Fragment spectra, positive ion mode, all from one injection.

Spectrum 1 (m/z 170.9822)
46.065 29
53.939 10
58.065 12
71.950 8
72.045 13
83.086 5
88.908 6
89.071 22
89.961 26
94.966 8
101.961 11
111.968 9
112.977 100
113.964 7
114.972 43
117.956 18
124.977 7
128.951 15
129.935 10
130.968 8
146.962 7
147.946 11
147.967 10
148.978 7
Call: Reads as inorganic or metal-containing ion. The spectrum may be mixed. tR 53 s. CE 30.

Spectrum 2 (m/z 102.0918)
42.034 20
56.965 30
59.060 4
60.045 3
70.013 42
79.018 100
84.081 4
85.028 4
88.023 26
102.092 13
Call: Tentative composition C5H12NO+. This scan alone may not settle the call. Some main peaks are unassigned, so the spectrum may be mixed. The spectrum may be mixed. tR 53 s. CE 30.

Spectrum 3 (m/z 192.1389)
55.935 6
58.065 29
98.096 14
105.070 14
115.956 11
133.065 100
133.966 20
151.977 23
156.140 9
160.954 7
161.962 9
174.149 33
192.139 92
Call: Ion formula C12H18NO+; adduct and structure open. This scan alone may not settle the call. The spectrum may be mixed. tR 55 s. CE 30.
Annotated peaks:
  58.065 = C3H8N+ (C9H10O lost)
  98.096 = C6H12N+ (C6H6O lost)
  105.070 = C8H9+ (C4H9NO lost)
  133.065 = C9H9O+ (C3H9N lost)
  192.139 = C12H18NO+ precursor
Possible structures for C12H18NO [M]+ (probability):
  0.37 trimethyl-[2-(4-methylphenyl)-2-oxoethyl]azanium, Cc1ccc(C(=O)C[N+](C)(C)C)cc1
  0.06 (4-acetylphenyl)methyl-trimethylazanium, CC(=O)c1ccc(C[N+](C)(C)C)cc1
  0.57 something else

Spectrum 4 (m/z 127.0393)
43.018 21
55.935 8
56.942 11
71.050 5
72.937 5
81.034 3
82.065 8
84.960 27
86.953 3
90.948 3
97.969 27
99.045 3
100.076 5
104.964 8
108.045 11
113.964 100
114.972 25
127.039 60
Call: Ion formula C6H7O3+; adduct and structure open. This scan alone may not settle the call. Some main peaks are unassigned, so the spectrum may be mixed. The spectrum may be mixed. tR 56 s. CE 30.

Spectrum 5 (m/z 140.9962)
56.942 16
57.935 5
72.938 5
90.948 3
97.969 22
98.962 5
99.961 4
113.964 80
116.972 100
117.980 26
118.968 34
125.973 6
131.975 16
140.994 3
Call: Reads as inorganic or metal-containing ion. tR 55 s. CE 30.

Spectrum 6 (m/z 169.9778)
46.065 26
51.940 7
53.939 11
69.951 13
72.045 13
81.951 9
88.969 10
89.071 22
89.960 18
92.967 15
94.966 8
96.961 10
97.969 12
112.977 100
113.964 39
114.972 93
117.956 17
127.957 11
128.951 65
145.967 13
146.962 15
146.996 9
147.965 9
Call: Reads as inorganic or metal-containing ion. tR 56 s. CE 30.

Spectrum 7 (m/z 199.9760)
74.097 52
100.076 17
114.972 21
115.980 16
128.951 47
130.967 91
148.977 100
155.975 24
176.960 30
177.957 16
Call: Reads as inorganic or metal-containing ion. tR 57 s. CE 30.

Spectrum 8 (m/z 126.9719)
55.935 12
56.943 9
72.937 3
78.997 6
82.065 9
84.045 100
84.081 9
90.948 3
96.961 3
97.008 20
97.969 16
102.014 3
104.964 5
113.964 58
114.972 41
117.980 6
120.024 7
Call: Reads as inorganic or metal-containing ion. This scan alone may not settle the call. tR 54 s. CE 30.

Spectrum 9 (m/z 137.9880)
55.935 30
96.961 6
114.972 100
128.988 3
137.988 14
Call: Reads as inorganic or metal-containing ion. tR 55 s. CE 30.

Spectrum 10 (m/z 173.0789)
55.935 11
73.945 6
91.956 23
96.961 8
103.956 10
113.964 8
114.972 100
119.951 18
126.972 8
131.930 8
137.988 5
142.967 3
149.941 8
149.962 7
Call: Reads as inorganic or metal-containing ion. The spectrum may be mixed. tR 55 s. CE 30.

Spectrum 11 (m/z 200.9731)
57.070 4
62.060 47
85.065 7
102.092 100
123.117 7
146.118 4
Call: Reads as inorganic or metal-containing ion. This scan alone may not settle the call. tR 54 s. CE 30.

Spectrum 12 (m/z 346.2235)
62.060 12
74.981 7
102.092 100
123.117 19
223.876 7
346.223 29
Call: Tentative composition C17H32NO6+. tR 56 s. CE 30.
Annotated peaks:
  62.060 = C2H8NO+
  102.092 = C5H12NO+
  123.117 = C9H15+
  346.223 = C17H32NO6+ precursor

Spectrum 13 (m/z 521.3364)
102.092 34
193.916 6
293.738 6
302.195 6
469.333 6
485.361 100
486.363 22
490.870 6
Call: Neutral losses: HCl to 485.361. By mass alone: 102.092 C5H12NO+. Formula candidates: C26H50ClN2O6+, score 0.11. tR 53 s. CE 30.

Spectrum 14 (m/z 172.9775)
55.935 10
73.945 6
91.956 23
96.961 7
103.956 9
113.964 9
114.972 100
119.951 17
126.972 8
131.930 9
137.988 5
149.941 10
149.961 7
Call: Reads as inorganic or metal-containing ion. tR 56 s. CE 30.

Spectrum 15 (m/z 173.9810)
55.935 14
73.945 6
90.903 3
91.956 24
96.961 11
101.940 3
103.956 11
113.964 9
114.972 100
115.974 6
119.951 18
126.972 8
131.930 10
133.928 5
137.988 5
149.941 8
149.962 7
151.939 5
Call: Reads as inorganic or metal-containing ion. tR 55 s. CE 30.

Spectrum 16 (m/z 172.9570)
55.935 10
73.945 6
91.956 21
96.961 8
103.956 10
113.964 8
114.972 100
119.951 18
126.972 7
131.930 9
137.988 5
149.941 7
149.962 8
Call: Reads as inorganic or metal-containing ion. The spectrum may be mixed. tR 55 s. CE 30.

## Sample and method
Organism or sample type: Acinetobacter johnsonii
Acquired on: Thermo Orbitrap Exploris 120
Group: psychrophile
Strain: isolate F22
Treatment: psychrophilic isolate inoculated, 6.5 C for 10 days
Material: sterilized milk culture
Method: positive ion mode
This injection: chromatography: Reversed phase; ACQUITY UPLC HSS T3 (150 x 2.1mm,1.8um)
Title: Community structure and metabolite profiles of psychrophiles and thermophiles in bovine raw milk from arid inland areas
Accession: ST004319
